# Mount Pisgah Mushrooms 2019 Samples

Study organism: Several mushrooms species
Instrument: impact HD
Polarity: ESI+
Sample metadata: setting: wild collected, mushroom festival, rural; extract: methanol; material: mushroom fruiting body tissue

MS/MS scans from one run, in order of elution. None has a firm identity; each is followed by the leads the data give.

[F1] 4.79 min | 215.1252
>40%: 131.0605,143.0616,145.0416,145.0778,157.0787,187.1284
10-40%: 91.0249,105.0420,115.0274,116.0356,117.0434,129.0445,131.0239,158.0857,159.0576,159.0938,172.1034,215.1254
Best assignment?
No formula scored well. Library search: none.

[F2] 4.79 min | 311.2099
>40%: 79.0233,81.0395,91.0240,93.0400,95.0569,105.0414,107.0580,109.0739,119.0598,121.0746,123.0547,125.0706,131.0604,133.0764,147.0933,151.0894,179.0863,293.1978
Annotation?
Mass differences fit H2O to 293.1978. Fragments with one fitting formula: 119.0598 C7H7N2+. No formula scored well. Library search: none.

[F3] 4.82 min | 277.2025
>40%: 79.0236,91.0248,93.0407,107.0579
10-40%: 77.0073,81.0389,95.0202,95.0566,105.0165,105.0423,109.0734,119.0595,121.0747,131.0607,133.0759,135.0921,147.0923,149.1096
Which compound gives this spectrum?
Fragments with one fitting formula: 135.0921 C8H11N2+. No formula scored well. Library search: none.

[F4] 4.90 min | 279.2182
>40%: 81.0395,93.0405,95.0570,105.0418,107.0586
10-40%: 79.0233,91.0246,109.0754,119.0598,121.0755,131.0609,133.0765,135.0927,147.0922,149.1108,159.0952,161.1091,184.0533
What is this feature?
Fragments with one fitting formula: 121.0755 C7H9N2+, 119.0598 C7H7N2+, 109.0754 C6H9N2+. No formula scored well. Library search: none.

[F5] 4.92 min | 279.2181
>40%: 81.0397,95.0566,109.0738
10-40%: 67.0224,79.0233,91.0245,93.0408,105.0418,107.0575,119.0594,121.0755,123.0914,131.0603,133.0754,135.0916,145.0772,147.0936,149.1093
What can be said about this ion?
Fragments with one fitting formula: 135.0916 C8H11N2+, 123.0914 C7H11N2+, 121.0755 C7H9N2+. No formula scored well. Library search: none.

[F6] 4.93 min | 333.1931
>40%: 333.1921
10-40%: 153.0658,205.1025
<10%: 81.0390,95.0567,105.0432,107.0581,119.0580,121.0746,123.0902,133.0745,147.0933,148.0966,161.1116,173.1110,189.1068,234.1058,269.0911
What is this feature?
Ion formula probably C17H25N4O3+. A better scan would help confirm this.

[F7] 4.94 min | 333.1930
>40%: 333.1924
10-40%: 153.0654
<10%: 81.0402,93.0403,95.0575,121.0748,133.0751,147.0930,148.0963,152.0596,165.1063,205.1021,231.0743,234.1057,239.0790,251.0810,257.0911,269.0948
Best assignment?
Ion formula probably C17H25N4O3+. A better scan would help confirm this.

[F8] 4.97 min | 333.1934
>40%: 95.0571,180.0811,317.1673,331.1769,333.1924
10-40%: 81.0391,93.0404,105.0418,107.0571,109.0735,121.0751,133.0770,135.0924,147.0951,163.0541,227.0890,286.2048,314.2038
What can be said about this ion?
Ion formula probably C17H25N4O3+. A better scan would help confirm this.

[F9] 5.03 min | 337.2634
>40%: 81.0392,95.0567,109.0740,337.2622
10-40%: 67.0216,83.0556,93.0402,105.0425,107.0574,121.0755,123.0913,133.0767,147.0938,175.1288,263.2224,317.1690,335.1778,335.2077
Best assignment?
Fragments with one fitting formula: 123.0913 C7H11N2+, 121.0755 C7H9N2+. No formula scored well. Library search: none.

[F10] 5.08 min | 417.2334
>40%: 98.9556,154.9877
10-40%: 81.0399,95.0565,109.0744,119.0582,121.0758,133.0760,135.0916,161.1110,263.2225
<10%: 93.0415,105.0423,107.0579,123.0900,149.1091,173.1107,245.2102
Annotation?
Fragments with one fitting formula: 135.0916 C8H11N2+, 121.0758 C7H9N2+. No formula scored well. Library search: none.

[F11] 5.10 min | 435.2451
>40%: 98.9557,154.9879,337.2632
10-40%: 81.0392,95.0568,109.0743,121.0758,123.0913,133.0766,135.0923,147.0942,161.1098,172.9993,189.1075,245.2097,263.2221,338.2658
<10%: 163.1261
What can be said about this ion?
Fragments with one fitting formula: 123.0913 C7H11N2+, 121.0758 C7H9N2+. No formula scored well. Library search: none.

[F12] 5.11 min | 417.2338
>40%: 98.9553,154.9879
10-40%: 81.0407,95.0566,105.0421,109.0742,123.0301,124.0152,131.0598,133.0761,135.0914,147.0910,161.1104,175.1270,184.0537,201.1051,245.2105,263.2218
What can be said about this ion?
Fragments with one fitting formula: 147.0910 C9H11N2+, 135.0914 C8H11N2+. No formula scored well. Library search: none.

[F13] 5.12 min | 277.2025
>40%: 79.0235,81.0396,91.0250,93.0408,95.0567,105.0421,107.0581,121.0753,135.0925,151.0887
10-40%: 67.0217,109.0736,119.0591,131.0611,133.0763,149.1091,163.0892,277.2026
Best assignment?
Fragments with one fitting formula: 121.0753 C7H9N2+. No formula scored well. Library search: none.

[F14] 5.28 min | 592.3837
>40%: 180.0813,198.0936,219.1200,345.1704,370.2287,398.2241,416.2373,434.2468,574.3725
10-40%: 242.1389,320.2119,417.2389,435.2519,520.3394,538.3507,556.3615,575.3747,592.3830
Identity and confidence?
Mass differences fit H2O to 574.3725, 2 H2O to 556.3615, 3 H2O to 538.3507. No formula scored well. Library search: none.

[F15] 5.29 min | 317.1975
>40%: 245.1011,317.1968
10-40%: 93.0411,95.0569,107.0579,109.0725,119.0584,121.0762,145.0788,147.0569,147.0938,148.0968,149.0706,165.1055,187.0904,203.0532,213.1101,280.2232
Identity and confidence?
Fragments with one fitting formula: 121.0762 C7H9N2+. No formula scored well. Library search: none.
